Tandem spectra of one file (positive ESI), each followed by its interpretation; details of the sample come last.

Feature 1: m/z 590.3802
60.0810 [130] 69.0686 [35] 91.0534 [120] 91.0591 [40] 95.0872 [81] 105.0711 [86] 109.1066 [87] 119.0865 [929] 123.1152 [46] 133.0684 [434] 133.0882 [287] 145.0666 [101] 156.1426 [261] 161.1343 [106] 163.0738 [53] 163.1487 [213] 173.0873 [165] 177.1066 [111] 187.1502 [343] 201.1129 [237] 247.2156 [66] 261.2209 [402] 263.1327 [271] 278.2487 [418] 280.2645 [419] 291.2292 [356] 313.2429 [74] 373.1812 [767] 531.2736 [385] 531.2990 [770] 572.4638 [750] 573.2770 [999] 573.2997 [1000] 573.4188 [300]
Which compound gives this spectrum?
Low-mass fragments fit 163.1487 C12H19+, 119.0865 C9H11+, 60.0810 C3H10N+. No formula scored well. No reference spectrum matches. tR 484 s.

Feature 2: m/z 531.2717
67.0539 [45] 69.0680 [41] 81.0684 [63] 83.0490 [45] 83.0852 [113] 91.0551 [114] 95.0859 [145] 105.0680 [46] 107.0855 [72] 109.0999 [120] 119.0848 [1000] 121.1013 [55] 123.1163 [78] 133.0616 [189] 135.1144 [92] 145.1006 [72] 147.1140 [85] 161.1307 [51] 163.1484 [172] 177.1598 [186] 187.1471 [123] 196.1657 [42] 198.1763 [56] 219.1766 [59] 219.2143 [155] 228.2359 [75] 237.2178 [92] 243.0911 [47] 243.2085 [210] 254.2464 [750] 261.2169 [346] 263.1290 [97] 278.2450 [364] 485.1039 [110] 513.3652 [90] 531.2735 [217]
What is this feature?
Best ion formula, uncertain: C33H39O6+. Another ion of the same compound would help confirm this. tR 485 s.

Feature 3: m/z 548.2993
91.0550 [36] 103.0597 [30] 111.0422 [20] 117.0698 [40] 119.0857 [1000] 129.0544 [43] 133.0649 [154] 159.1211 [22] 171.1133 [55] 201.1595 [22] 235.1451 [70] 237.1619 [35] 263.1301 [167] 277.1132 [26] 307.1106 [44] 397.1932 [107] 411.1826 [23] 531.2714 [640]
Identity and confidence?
Ion C33H42NO6+, likely [M+NH4]+ of C33H38O6; structure open. tR 485 s.
Peaks:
531.2714 C33H39O6+ loss of NH3
263.1301 C18H17NO+•
133.0649 C9H9O+
129.0544 C6H9O3+
119.0857 C9H11+
117.0698 C9H9+

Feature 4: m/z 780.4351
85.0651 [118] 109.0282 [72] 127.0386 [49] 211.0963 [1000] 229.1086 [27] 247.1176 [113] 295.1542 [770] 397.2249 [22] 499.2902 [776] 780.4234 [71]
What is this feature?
Tentatively CCC(C)C(=O)OC1C(COC(=O)CC(C)C)OC(COC(=O)CC(C)C)(OC2OC(CO)C(O)C(O)C2OC(=O)CC(C)C)C1OC(=O)CC(C)C or a related isomer (C37H62O16, [M+NH4]+). tR 485 s.
Peaks:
499.2902 C26H43O9+
295.1542 C16H23O5+
247.1176 C11H19O6+
211.0963 C11H15O4+
127.0386 C6H7O3+
109.0282 C6H5O2+
85.0651 C5H9O+
Chance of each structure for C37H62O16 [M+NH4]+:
CC(C)CC(=O)OCC1OC(COC(=O)CC(C)C)(OC2OC(CO)C(O)C(O)C2OC(=O)CC(C)C)C(OC(=O)CC(C)C)C1OC(=O)CC(C)C, p=0.07
CCC(C)C(=O)OC1C(COC(=O)CC(C)C)OC(COC(=O)CC(C)C)(OC2OC(CO)C(O)C(O)C2OC(=O)CC(C)C)C1OC(=O)CC(C)C, p=0.05
CCC(C)C(=O)OCC1(OC2OC(CO)C(O)C(O)C2OC(=O)CC(C)C)OC(COC(=O)CC(C)C)C(OC(=O)CC(C)C)C1OC(=O)CC(C)C, p=0.04
none of these, p=0.84

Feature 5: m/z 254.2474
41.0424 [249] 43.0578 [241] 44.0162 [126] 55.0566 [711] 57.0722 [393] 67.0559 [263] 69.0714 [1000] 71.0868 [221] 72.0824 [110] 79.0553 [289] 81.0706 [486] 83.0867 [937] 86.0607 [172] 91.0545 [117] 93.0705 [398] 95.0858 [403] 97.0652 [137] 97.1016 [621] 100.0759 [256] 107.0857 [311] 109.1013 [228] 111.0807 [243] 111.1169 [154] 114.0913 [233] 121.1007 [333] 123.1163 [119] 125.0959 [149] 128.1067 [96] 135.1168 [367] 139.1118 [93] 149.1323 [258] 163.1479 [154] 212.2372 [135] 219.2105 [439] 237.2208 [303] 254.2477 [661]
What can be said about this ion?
The ion is C16H32NO+. tR 486 s.
Peaks:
254.2477 precursor
237.2208 C16H29O+ loss of NH3
219.2105 C16H27+ loss of H2O + NH3
212.2372 C14H30N+ loss of C2H2O
139.1118 C9H15O+
135.1168 C10H15+
128.1067 C7H14NO+
125.0959 C8H13O+
123.1163 C9H15+
121.1007 C9H13+
114.0913 C6H12NO+
111.1169 C8H15+
111.0807 C7H11O+
109.1013 C8H13+
107.0857 C8H11+
100.0759 C5H10NO+
97.1016 C7H13+
97.0652 C6H9O+
95.0858 C7H11+
93.0705 C7H9+
91.0545 C7H7+
86.0607 C4H8NO+
81.0706 C6H9+
79.0553 C6H7+

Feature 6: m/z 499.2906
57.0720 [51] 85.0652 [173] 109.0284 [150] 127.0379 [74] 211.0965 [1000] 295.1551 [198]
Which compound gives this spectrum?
Best ion formula, uncertain: C26H43O9+. tR 486 s.
Peaks:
295.1551 C16H23O5+
211.0965 C11H15O4+
127.0379 C6H7O3+
109.0284 C6H5O2+
85.0652 C5H9O+
Chance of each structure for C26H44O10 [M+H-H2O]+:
CC(C)CC(=O)OCC1OC(O)C(OC(=O)CC(C)C)C(OC(=O)CC(C)C)C1OC(=O)CC(C)C, p=0.13
CC(C)CC(=O)OCC1OC(OC(=O)CC(C)C)C(OC(=O)CC(C)C)C(OC(=O)CC(C)C)C1O, p=0.11
CC(C)(C)C(=O)OCC(O)C1OC(OC(=O)C(C)(C)C)C(OC(=O)C(C)(C)C)C1OC(=O)C(C)(C)C, p=0.11
none of these, p=0.65

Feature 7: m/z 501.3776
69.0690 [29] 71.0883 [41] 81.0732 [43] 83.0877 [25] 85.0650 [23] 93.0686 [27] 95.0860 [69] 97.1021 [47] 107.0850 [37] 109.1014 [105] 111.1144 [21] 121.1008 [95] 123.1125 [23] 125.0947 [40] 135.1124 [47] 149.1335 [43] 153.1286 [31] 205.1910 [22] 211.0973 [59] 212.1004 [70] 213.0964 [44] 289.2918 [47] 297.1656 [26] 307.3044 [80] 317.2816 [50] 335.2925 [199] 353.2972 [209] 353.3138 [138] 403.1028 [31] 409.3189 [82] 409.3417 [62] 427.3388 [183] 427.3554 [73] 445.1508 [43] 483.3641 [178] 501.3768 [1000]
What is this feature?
Best ion formula, uncertain: C28H53O7+. This scan alone may not settle the call. tR 487 s.

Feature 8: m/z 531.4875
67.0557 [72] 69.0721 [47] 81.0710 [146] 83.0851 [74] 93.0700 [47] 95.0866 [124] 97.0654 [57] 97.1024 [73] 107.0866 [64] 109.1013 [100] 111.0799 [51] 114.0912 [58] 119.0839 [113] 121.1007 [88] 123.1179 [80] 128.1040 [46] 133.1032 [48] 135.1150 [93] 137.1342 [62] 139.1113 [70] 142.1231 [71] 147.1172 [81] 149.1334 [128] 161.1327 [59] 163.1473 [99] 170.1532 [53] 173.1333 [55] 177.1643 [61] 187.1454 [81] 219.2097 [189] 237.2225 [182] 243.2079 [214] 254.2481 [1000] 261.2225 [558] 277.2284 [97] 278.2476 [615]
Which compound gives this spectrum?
Ranked ion formulas (unconfirmed): C34H63N2O2+ 0.71. The first would be C34H62N2O2 as [M+H]+. Assuming C34H63N2O2+: peaks explained: 278.2476 C18H32NO+, 277.2284 C17H29N2O+, 261.2225 C18H29O+, 254.2481 C16H32NO+, 243.2079 C13H27N2O2+, 237.2225 C16H29O+, 219.2097 C16H27+, 177.1643 C13H21+, 173.1333 C13H17+, 170.1532 C10H20NO+, 163.1473 C12H19+, 161.1327 C12H17+, 149.1334 C11H17+, 147.1172 C11H15+, 142.1231 C8H16NO+, 139.1113 C9H15O+, 121.1007 C9H13+, 114.0912 C6H12NO+, 111.0799 C7H11O+, 109.1013 C8H13+, 97.0654 C6H9O+, 93.0700 C7H9+, 83.0851 C6H11+. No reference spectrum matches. tR 487 s.

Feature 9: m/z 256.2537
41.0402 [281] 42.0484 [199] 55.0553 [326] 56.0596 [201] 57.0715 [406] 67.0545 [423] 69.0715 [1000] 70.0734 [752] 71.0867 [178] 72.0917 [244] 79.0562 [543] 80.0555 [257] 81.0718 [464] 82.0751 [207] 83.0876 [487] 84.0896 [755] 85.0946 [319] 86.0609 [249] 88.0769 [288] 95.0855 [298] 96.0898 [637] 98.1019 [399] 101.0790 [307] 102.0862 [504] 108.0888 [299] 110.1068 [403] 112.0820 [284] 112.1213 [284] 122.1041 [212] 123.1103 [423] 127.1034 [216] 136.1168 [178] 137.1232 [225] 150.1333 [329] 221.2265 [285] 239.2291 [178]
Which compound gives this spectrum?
No formula scored well. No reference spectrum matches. tR 487 s.

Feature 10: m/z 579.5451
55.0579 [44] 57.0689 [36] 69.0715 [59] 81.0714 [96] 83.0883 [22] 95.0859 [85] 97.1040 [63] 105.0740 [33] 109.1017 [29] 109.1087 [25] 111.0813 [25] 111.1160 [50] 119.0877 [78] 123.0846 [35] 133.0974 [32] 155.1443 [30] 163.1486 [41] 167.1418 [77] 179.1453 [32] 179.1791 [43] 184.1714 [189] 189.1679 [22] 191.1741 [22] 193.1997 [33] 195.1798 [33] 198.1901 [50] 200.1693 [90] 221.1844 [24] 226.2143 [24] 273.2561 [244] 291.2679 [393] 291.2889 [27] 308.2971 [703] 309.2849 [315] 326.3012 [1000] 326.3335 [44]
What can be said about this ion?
Low-mass fragments fit 111.1160 C8H15+, 95.0859 C7H11+. No formula scored well. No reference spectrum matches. tR 487 s.

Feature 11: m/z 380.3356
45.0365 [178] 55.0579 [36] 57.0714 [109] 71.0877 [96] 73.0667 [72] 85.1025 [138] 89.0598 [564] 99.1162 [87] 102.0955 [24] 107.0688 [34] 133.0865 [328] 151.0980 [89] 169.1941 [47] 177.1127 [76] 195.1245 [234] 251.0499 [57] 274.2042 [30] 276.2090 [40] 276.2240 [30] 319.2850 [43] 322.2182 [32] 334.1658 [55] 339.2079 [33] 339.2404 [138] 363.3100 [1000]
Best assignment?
Tentatively 3,6,9,12-Tetraoxatetracosan-1-ol, CCCCCCCCCCCCOCCOCCOCCOCCO or a related isomer (C20H42O5, [M+NH4]+). Class: Organooxygen compounds. tR 489 s.
Peaks:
363.3100 C20H43O5+ loss of NH3
319.2850 C18H39O4+ loss of C2H7NO
169.1941 C12H25+
99.1162 C7H15+
Chance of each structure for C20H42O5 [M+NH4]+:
3,6,9,12-Tetraoxatetracosan-1-ol, CCCCCCCCCCCCOCCOCCOCCOCCO, p=0.52
2-[2-[2-[2-(3-methylundecoxy)ethoxy]ethoxy]ethoxy]ethanol, CCCCCCCCC(C)CCOCCOCCOCCOCCO, p=0.06
none of these, p=0.42

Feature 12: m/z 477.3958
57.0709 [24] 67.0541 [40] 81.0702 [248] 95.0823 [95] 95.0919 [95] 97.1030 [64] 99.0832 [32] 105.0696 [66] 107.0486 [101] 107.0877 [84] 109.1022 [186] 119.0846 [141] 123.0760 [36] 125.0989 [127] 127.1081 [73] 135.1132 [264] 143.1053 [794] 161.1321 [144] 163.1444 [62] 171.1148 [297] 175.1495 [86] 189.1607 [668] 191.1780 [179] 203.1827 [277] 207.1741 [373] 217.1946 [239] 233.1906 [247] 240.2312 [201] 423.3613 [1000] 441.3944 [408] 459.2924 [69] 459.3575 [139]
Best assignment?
Ion C30H53O4+, likely [M+H]+ of C30H52O4; structure open. tR 489 s.

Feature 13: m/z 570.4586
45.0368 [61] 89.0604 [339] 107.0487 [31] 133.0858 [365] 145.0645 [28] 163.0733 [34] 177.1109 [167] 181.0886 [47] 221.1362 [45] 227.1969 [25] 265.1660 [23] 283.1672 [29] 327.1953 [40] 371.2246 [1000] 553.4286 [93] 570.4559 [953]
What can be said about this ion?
Ion C29H64NO9+, likely [M+NH4]+ of C29H60O9; structure open. tR 490 s.

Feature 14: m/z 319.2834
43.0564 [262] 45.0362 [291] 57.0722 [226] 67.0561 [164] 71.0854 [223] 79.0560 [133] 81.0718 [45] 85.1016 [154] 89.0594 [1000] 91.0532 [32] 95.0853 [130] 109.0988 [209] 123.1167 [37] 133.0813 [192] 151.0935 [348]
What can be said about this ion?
The ion is C18H39O4+. This scan alone may not settle the call. tR 491 s.

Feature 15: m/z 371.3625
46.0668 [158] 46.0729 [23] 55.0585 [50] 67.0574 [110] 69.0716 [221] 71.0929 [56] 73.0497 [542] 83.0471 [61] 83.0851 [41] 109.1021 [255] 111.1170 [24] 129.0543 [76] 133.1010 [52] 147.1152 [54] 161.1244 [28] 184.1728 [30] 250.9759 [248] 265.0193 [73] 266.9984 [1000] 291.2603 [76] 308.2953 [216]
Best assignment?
Reads as siloxane background ion. This scan alone may not settle the call. tR 492 s.

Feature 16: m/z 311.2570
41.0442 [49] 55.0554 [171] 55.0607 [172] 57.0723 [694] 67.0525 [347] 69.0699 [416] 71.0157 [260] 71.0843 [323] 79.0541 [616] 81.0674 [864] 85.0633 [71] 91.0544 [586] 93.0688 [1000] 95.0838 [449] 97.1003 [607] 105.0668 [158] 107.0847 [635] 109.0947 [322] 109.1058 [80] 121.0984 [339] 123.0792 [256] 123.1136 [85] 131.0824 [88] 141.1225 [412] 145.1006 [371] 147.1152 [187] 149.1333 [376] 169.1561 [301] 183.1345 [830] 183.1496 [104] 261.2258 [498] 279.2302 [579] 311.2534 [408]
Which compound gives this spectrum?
The ion is C19H35O3+. This scan alone may not settle the call. tR 492 s.

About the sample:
Source given for the study: unidentified soil organisms
Instrument: TripleTOF 5600
This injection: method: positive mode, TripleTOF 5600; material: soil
Dataset: Nitrogen deposition soil samples
